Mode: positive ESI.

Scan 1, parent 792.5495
picco 91.054: 9 C7H7+
picco 93.070: 8 C7H9+
picco 95.085: 13 C7H11+
picco 97.101: 6 C7H13+
picco 109.101: 7 C8H13+
picco 117.069: 5 C9H9+
picco 119.085: 5 C9H11+
picco 121.101: 8 C9H13+
picco 123.117: 5 C9H15+
picco 131.085: 8 C10H11+
picco 133.101: 7 C10H13+
picco 145.100: 6 C11H13+
picco 184.073: 100 C5H15NO4P+
picco 185.077: 14
picco 186.078: 16
picco 250.253: 8 C17H32N+
picco 252.268: 6 C17H34N+
picco 262.253: 55 C18H32N+
picco 263.256: 47
picco 264.269: 64 C18H34N+
picco 265.271: 60
picco 266.274: 17
picco 282.278: 5 C18H36NO+
picco 283.282: 8
picco 341.304: 10 C21H41O3+
picco 385.274: 6 C25H37O3+
picco 614.613: 5
picco 651.533: 89 C43H71O4+
Result: Best ion formula, uncertain: C45H79NO8P+. Retention 58.6 min.

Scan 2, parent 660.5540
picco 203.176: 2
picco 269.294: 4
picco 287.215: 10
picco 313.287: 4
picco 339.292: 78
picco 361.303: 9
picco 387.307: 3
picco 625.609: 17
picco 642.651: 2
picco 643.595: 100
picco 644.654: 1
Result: Best ion formula, uncertain: C41H74NO5+. Much of the strong signal is not assigned to this ion. Retention 58.8 min.

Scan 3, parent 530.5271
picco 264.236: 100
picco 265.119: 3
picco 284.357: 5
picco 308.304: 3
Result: Best ion formula, uncertain: C36H68NO+. Another ion of the same compound would help confirm this. Much of the strong signal is not assigned to this ion. Retention 58.4 min.

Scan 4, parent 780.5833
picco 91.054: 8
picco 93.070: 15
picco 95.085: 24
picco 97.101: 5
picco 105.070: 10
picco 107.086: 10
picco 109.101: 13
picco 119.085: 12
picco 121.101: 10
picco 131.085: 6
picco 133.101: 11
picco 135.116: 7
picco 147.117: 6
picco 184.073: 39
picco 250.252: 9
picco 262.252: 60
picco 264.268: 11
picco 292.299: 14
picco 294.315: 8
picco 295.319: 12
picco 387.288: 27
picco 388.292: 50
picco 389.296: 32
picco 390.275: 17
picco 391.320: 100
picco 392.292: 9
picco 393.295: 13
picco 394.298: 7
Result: Fragments with one fitting formula: 147.117 C11H15+, 135.116 C10H15+, 133.101 C10H13+, 131.085 C10H11+, 121.101 C9H13+, 119.085 C9H11+, 109.101 C8H13+, 107.086 C8H11+, 105.070 C8H9+, 97.101 C7H13+, 95.085 C7H11+, 93.070 C7H9+, 91.054 C7H7+. Retention 58.6 min.

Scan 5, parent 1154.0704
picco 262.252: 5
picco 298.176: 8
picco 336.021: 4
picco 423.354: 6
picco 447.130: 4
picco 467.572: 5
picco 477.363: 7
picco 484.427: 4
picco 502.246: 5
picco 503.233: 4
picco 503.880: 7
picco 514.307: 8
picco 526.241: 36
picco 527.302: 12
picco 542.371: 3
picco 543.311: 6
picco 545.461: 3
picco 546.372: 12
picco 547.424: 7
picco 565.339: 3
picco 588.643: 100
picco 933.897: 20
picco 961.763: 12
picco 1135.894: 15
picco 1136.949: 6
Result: Best ion formula, uncertain: C72H142N2NaO6+. Another ion of the same compound would help confirm this. Much of the strong signal is not assigned to this ion. Retention 58.4 min.

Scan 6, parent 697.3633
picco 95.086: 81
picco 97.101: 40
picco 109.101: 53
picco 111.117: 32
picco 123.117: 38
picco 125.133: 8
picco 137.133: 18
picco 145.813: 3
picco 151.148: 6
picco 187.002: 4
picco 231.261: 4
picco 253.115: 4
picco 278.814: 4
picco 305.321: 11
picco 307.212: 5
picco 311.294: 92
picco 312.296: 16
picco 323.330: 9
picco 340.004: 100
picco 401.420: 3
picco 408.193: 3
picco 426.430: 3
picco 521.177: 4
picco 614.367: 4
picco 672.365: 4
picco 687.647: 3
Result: Fragments with one fitting formula: 151.148 C11H19+, 137.133 C10H17+, 125.133 C9H17+, 123.117 C9H15+, 111.117 C8H15+, 109.101 C8H13+, 97.101 C7H13+, 95.086 C7H11+. Retention 58.8 min.

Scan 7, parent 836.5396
picco 91.054: 15 C7H7+
picco 93.070: 10 C7H9+
picco 95.086: 14 C7H11+
picco 105.069: 8 C8H9+
picco 107.086: 8 C8H11+
picco 109.101: 11 C8H13+
picco 117.070: 6 C9H9+
picco 119.085: 8 C9H11+
picco 121.101: 6 C9H13+
picco 123.117: 4 C9H15+
picco 131.085: 13 C10H11+
picco 133.100: 9 C10H13+
picco 144.066: 4 C6H10NO3+
picco 145.101: 9 C11H13+
picco 146.982: 10
picco 155.010: 4 C3H8O5P+
picco 159.116: 6 C12H15+
picco 184.073: 78 C5H15NO4P+
picco 185.077: 4
picco 207.998: 13
picco 267.272: 4
picco 341.304: 27 C21H41O3+
picco 354.298: 6
picco 385.272: 6
picco 398.265: 4 C18H41NO6P+
picco 651.533: 100
picco 653.540: 8
picco 811.663: 4
Result: Tentatively the lipid PS 40:6 (C46H78NO10P, [M+H]+). Retention 58.9 min.

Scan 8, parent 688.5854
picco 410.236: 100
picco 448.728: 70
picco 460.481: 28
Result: Best ion formula, uncertain: C43H78NO5+. A better scan would help confirm this. Retention 58.9 min.

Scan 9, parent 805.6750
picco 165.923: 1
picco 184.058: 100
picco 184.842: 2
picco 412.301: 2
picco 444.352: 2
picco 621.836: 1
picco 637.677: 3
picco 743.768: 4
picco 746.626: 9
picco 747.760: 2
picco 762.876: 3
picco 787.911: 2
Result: Best ion formula, uncertain: C45H94N2O7P+. A better scan would help confirm this. Retention 58.5 min.

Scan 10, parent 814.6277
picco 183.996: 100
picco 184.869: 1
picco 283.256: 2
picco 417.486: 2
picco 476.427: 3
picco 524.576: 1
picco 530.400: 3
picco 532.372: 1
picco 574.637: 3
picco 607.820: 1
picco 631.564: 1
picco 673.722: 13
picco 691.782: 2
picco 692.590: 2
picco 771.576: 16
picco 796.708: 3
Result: Composition C46H89NO8P+; not identified further. A better scan would help confirm this. Retention 58.4 min.

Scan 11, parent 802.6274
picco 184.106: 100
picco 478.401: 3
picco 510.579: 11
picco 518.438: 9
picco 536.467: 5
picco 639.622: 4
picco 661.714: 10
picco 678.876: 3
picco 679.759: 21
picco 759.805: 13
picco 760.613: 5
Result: Best ion formula, uncertain: C45H89NO8P+. A better scan would help confirm this. Retention 58.6 min.

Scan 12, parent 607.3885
picco 93.070: 2
picco 95.085: 20 C7H11+
picco 96.089: 8
picco 97.101: 11 C7H13+
picco 98.104: 3
picco 107.085: 2
picco 109.101: 12 C8H13+
picco 110.104: 4
picco 111.117: 6 C8H15+
picco 112.120: 1
picco 121.101: 7 C9H13+
picco 122.104: 2
picco 123.117: 5 C9H15+
picco 124.120: 2
picco 135.117: 6 C10H15+
picco 136.120: 3
picco 137.132: 2
picco 149.132: 2
picco 151.148: 1
picco 163.148: 1
picco 248.244: 1
picco 265.252: 4
picco 266.255: 3
picco 383.140: 4
picco 439.203: 34 C26H32O4P+
picco 495.265: 100 C30H40O4P+
picco 551.328: 16 C34H48O4P+
picco 605.528: 1
Result: C38H56O4P+; most likely C38H55O4P as [M+H]+. No structure assigned. Retention 58.3 min.
Chance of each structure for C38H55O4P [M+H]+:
- CC(C)(C)c1ccc(OP(=O)(Oc2ccc(C(C)(C)C)cc2C(C)(C)C)Oc2ccc(C(C)(C)C)cc2C(C)(C)C)cc1 (in silico), p=0.15
- (2-tert-butylphenyl) bis(2,4-ditert-butylphenyl) phosphate, CC(C)(C)c1ccc(OP(=O)(Oc2ccccc2C(C)(C)C)Oc2ccc(C(C)(C)C)cc2C(C)(C)C)c(C(C)(C)C)c1, p=0.06
- other, p=0.79

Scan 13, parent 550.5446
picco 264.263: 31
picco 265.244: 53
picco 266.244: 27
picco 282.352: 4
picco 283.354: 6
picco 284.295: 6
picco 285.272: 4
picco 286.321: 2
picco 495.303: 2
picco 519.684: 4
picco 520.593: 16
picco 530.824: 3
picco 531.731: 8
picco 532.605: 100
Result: Composition C36H70NO2+; not identified further. What was isolated is the M+2 isotope of that ion. Retention 58.4 min.

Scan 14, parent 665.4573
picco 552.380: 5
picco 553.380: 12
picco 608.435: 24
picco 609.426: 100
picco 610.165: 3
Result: Best ion formula, uncertain: C42H64O4P+. What was isolated is the M+2 isotope of that ion. Retention 58.3 min.

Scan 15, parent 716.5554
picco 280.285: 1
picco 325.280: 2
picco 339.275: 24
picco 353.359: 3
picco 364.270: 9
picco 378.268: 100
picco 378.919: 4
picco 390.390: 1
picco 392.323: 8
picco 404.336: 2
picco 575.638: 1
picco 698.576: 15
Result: Best ion formula, uncertain: C40H79NO7P+. Retention 58.6 min.

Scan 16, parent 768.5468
picco 91.054: 3
picco 93.070: 3
picco 95.085: 16 C7H11+
picco 97.101: 8 C7H13+
picco 107.085: 2
picco 109.101: 10 C8H13+
picco 111.116: 5 C8H15+
picco 119.085: 3
picco 120.966: 100
picco 121.101: 8 C9H13+
picco 123.117: 6 C9H15+
picco 135.116: 6 C10H15+
picco 137.132: 2
picco 145.997: 6 C2H6NNaO3P+
picco 146.981: 9 C2H5NaO4P+
picco 149.132: 2
picco 164.008: 86 C2H8NNaO4P+
picco 184.072: 5
picco 252.269: 3
picco 264.268: 15 C18H34N+
picco 265.252: 7 C18H33O+
picco 267.267: 4
picco 341.304: 8 C21H41O3+
picco 441.237: 8 C21H39NaO6P+
picco 443.252: 4 C21H41NaO6P+
picco 461.260: 5
picco 605.548: 56
picco 627.531: 26 C39H72NaO4+
Result: Composition C41H80NNaO8P+; not identified further. Likely class: Glycerophospholipids. Retention 58.5 min.

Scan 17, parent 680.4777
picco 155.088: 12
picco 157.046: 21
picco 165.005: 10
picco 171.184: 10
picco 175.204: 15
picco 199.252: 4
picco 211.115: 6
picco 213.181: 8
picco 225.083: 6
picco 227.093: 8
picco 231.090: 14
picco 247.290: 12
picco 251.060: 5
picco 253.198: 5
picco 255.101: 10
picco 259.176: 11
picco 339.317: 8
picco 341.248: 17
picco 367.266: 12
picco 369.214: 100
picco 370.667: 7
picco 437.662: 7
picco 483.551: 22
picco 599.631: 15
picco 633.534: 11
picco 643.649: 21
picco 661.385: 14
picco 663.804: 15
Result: Best ion formula, uncertain: C42H67NO4P+. Another ion of the same compound would help confirm this. Retention 58.2 min.

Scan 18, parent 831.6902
picco 184.040: 100 C11H6NO2+
picco 425.693: 1
picco 496.543: 2
picco 648.821: 3
picco 690.723: 2
picco 771.982: 5
picco 772.644: 1
picco 773.754: 2
picco 787.723: 4
picco 788.553: 4
picco 812.840: 2
picco 813.902: 11
Result: Tentatively the lipid SM 42:1;O3 (C47H95N2O7P, [M+H]+). A better scan would help confirm this. Retention 58.5 min.

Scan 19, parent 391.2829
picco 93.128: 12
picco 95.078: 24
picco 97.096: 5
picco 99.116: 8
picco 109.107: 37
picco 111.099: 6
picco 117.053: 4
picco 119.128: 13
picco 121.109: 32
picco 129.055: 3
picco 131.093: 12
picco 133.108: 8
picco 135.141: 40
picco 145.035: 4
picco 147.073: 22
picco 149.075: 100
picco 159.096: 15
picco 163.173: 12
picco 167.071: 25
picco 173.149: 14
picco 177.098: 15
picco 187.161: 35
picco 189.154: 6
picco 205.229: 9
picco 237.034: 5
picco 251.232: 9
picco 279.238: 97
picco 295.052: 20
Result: Best ion formula, uncertain: C24H39O4+. A better scan would help confirm this. Much of the strong signal is not assigned to this ion. Retention 58.9 min.

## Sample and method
Organism or sample type: Mus musculus
Instrument: LTQ Orbitrap Velos
Sample: method: LC-MS/MS lipidomics, positive mode, C18 150 mm; treatment: West Nile virus E218A mutant; strain: C57BL/6J; time: 4 days; extract: MPLEx chloroform/methanol, lipid phase; material: brain cortex
Study: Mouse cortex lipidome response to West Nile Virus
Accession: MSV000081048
